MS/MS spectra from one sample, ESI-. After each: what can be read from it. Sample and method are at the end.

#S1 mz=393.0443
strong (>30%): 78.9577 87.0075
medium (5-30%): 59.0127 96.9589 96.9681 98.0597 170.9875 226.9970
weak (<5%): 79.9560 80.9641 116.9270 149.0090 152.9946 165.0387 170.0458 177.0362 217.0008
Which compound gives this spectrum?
Small ions: 87.0075 C3H3O3-, 59.0127 C2H3O2-.

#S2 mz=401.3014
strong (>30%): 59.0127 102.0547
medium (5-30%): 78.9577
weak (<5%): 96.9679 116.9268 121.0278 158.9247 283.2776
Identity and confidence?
[M+CH3COO]- of C19H38N2O3; a weak lead is Lauramidopropyl betaine, CCCCCCCCCCCC(=O)NCCC[N+](C)(C)CC(=O)[O-] or something close to it. Estimated probability 0.50.
Annotated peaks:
- 59.0127: C2H3O2-
- 102.0547: C4H8NO2-

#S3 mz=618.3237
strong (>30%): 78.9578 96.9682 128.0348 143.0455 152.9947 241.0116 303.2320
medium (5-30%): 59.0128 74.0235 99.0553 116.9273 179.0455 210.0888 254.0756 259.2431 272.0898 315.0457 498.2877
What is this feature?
Small ions: 143.0455 C5H7N2O3-, 128.0348 C5H6NO3-, 99.0553 C4H7N2O-, 74.0235 C2H4NO2-, 59.0128 C2H3O2-.

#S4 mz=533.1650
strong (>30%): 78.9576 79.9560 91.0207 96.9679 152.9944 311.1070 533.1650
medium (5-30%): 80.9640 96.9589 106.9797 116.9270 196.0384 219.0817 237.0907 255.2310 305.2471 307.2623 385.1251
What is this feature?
Unknown.

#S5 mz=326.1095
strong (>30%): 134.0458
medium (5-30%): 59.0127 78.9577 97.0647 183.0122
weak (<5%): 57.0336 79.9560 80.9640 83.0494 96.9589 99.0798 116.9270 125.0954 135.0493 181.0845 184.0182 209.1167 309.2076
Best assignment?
[M+CH3COO]- of C10H13N5O4; best candidate, uncertain: Adenosine, Nc1ncnc2c1ncn2C1OC(CO)C(O)C1O. Estimated probability 0.65.
Annotated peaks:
- 59.0127: C2H3O2-
- 97.0647: C6H9O-
Structure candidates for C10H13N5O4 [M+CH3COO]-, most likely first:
- Adenosine, Nc1ncnc2c1ncn2C1OC(CO)C(O)C1O (0.65)
- other (0.35)

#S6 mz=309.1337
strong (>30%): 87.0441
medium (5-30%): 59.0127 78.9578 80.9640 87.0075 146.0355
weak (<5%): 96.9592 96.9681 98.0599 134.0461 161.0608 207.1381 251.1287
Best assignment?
C16H21O6-; most likely C16H22O6 as [M-H]-. No structure assigned. Estimated probability 0.86.
Annotated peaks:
- 59.0127: C2H3O2-
- 87.0075: C3H3O3-
- 87.0441: C4H7O2-

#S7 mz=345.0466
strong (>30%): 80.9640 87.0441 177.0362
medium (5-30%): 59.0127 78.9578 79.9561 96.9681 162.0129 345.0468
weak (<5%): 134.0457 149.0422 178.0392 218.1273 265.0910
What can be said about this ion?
Candidate ion formulas, none certain: C14H17O6S2- (67% of fragment height). Small ions: 87.0441 C4H7O2-, 59.0127 C2H3O2-.

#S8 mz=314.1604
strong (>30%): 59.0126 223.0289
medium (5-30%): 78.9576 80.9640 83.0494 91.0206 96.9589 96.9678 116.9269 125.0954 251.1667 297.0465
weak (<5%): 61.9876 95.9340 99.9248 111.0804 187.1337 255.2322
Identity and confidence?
C15H24NO6-; most likely C15H25NO6 as [M-H]-. No structure assigned. Estimated probability 0.82.
Annotated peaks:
- 59.0126: C2H3O2-
- 83.0494: C5H7O-
- 111.0804: C7H11O-
- 125.0954: C8H13O-

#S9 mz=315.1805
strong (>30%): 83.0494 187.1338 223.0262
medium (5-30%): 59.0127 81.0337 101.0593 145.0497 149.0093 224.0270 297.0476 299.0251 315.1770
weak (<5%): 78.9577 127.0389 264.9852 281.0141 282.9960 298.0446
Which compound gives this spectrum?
C16H27O6-; most likely C16H28O6 as [M-H]-. No structure assigned.

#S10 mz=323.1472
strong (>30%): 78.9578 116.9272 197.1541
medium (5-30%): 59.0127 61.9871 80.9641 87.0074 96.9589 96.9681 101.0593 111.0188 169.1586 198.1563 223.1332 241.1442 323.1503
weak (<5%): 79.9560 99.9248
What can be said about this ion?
Ion formula probably C15H24NaO6-. This ion alone may not settle the call. Much of the strong signal is not assigned to this ion.

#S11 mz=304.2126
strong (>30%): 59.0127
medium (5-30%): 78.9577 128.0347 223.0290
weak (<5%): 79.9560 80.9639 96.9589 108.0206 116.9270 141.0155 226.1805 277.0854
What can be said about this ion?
C15H30NO5-; most likely C15H31NO5 as [M-H]-. No structure assigned. Estimated probability 0.80.
Annotated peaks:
- 59.0127: C2H3O2-
- 128.0347: C5H6NO3-

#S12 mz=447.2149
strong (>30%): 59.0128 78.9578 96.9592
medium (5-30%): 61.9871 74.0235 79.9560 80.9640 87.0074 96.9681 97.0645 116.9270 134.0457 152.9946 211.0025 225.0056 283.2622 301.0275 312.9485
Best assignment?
Ion formula probably C21H36O8P-. Estimated probability 0.63.
Annotated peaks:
- 59.0128: C2H3O2-
- 78.9578: O3P-
- 87.0074: C3H3O3-
- 96.9681: H2O4P-
- 97.0645: C6H9O-
- 152.9946: C3H6O5P-
- 283.2622: C18H35O2-

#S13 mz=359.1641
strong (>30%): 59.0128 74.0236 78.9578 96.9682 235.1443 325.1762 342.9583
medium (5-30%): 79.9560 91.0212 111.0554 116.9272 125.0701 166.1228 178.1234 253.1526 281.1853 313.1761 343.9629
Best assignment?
Small ions: 166.1228 C10H16NO-, 111.0554 C5H7N2O-, 74.0236 C2H4NO2-, 59.0128 C2H3O2-. Commonly read as 74.0236 (glycinate), though other structures fit.

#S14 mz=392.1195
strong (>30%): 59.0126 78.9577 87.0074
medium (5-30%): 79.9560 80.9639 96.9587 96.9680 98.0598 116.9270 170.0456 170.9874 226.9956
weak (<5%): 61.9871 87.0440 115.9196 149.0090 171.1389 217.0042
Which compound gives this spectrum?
C15H22NO11-; most likely C15H23NO11 as [M-H]-. No structure assigned. Estimated probability 0.85.
Annotated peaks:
- 59.0126: C2H3O2-
- 87.0074: C3H3O3-
- 98.0598: C5H8NO-
Structure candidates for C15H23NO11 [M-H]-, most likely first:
- CC(=O)NC1C(O)CC(O)(C(=O)O)OC1C(O)C(COC(C)=O)OC(C)=O (0.09)
- CC(=O)NC1C(O)CC(O)(C(=O)O)OC1C(OC(C)=O)C(O)COC(C)=O (0.07)
- other (0.84)

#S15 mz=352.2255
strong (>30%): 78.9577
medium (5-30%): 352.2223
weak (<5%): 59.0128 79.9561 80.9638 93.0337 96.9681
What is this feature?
Candidate ion formulas, none certain: C16H35NO5P- (56% of fragment height). The first would be C16H36NO5P as [M-H]-.

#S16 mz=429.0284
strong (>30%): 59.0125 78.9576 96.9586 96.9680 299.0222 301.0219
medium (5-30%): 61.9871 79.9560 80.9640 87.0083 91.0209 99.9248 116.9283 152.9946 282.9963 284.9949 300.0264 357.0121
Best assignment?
Small ions: 87.0083 C3H3O3-.

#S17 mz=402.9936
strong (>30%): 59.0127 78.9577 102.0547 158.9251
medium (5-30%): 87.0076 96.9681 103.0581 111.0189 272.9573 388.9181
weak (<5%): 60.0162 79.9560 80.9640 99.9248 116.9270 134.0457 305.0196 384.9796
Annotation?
[M-H]- of C9H14N2O12P2, probably Uridine 5'-diphosphate, O=c1ccn(C2OC(COP(=O)(O)OP(=O)(O)O)C(O)C2O)c(=O)[nH]1. Estimated probability 0.85.
Annotated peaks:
- 59.0127: C2H3O2-
- 78.9577: O3P- metaphosphate
- 87.0076: C3H3O3-
- 96.9681: H2O4P- dihydrogen phosphate
- 102.0547: C4H8NO2-
- 111.0189: C4H3N2O2-
- 134.0457: C4H8NO4-
- 272.9573: C8H5NO6P2-•
Structure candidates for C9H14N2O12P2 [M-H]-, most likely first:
- Uridine 5'-diphosphate, O=c1ccn(C2OC(COP(=O)(O)OP(=O)(O)O)C(O)C2O)c(=O)[nH]1 (0.85)
- other (0.15)

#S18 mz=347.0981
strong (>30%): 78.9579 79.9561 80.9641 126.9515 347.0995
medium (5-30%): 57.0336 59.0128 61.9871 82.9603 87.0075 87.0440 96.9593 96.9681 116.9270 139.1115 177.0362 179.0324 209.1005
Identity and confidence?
Small ions: 87.0440 C4H7O2-, 87.0075 C3H3O3-, 59.0128 C2H3O2-, 57.0336 C3H5O-.

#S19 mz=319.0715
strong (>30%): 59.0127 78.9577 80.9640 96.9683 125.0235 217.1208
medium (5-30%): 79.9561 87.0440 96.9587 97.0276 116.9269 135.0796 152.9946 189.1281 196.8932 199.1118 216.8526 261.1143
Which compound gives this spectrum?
Small ions: 125.0235 C6H5O3-, 87.0440 C4H7O2-, 59.0127 C2H3O2-.

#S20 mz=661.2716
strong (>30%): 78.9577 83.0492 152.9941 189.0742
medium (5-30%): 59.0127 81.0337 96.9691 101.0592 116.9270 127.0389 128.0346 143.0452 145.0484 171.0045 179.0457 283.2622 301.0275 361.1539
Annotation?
Small ions: 143.0452 C5H7N2O3-, 128.0346 C5H6NO3-, 127.0389 C6H7O3-, 59.0127 C2H3O2-.

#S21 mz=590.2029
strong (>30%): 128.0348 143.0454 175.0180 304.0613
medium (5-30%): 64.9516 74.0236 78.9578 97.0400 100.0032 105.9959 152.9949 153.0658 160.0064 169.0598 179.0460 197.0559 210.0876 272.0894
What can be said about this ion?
Small ions: 169.0598 C7H9N2O3-, 153.0658 C7H9N2O2-, 143.0454 C5H7N2O3-, 128.0348 C5H6NO3-, 100.0032 C3H2NO3-, 97.0400 C4H5N2O-, 74.0236 C2H4NO2-. Commonly read as 74.0236 (glycinate), though other structures fit.

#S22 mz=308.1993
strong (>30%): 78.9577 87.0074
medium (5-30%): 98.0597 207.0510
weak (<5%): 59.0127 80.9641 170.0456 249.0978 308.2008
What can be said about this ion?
Candidate ion formulas, none certain: C14H31NO4P- (61% of fragment height). Small ions: 87.0074 C3H3O3-.

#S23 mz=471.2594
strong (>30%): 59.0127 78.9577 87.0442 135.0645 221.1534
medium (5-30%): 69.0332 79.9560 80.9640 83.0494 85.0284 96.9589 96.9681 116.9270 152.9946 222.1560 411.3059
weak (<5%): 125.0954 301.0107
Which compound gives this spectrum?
Ion formula probably C24H39O9-. Estimated probability 0.80.
Annotated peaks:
- 59.0127: C2H3O2-
- 69.0332: C4H5O-
- 83.0494: C5H7O-
- 85.0284: C4H5O2-
- 87.0442: C4H7O2-
- 125.0954: C8H13O-
- 135.0645: C5H11O4-
- 221.1534: C14H21O2-

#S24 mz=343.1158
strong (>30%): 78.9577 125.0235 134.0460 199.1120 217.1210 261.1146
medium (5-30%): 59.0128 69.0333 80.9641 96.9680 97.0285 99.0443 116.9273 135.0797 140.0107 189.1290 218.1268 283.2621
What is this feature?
Small ions: 134.0460 C5H4N5-, 125.0235 C6H5O3-, 99.0443 C5H7O2-, 59.0128 C2H3O2-. Commonly read as 134.0460 (deprotonated adenine), though other structures fit.

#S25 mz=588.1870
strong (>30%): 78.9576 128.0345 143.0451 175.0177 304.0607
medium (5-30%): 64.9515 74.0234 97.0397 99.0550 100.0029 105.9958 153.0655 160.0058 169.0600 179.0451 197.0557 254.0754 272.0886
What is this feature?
Candidate ion formulas, none certain: C25H30N7O8S- (86% of fragment height). Small ions: 169.0600 C7H9N2O3-, 143.0451 C5H7N2O3-, 128.0345 C5H6NO3-, 100.0029 C3H2NO3-, 99.0550 C4H7N2O-, 97.0397 C4H5N2O-.

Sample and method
Study organism: Rattus norvegicus
Instrument: Thermo Q Exactive HF-X Orbitrap
Preparation in this study: Cells washed with PBS, quenched in methanol, extracted with methanol:water 4:1 by freeze-thaw, reconstituted in methanol:water 7:3. HSS T3 reversed-phase UPLC, Q Exactive HF-X, positive and negative ESI, full scan m/z 75-1000 with data-dependent MS2.
Method: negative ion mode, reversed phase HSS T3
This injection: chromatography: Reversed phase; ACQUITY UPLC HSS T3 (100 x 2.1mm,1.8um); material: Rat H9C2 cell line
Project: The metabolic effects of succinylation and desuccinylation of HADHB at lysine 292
